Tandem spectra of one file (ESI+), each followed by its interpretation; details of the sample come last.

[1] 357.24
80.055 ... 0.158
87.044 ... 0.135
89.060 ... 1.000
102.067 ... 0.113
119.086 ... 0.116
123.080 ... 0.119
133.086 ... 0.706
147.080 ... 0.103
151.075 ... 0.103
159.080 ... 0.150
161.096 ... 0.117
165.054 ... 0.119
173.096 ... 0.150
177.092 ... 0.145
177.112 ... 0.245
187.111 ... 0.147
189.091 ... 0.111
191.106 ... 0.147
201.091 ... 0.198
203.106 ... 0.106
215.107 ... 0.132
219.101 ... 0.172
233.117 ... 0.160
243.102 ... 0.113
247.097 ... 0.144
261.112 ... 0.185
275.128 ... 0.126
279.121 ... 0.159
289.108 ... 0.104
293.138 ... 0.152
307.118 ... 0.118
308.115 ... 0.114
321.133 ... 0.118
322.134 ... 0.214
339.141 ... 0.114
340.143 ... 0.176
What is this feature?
By mass alone: 151.075 C9H11O2+, 133.086 C6H13O3+, 123.080 C8H11O+, 119.086 C9H11+, 89.060 C4H9O2+, 87.044 C4H7O2+. It comes off at 4.9 min.

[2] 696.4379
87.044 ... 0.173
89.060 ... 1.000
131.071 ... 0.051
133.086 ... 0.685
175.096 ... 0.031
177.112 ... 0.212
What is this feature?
By mass alone: 133.086 C6H13O3+, 131.071 C6H11O3+, 89.060 C4H9O2+, 87.044 C4H7O2+. It comes off at 4.9 min.

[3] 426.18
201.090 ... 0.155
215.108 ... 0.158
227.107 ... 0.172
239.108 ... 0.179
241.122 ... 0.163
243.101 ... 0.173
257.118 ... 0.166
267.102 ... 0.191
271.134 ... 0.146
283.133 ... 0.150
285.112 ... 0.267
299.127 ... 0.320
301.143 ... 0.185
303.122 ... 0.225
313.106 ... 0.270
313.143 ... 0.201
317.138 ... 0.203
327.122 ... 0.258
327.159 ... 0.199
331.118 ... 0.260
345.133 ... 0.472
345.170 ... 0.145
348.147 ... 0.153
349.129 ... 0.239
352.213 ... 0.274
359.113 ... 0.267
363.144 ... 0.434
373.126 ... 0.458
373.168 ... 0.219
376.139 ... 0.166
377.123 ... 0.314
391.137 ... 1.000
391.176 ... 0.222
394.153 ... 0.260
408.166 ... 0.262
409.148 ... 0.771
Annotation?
No confident match or formula. It comes off at 4.9 min.

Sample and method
Source given for the study: environmental samples
Instrument: Q Exactive
Study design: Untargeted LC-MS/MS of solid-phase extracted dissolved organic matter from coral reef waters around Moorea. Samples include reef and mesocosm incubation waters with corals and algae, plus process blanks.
Setting: coral reef, Moorea
Extract: solid-phase extraction (PPL)
Material: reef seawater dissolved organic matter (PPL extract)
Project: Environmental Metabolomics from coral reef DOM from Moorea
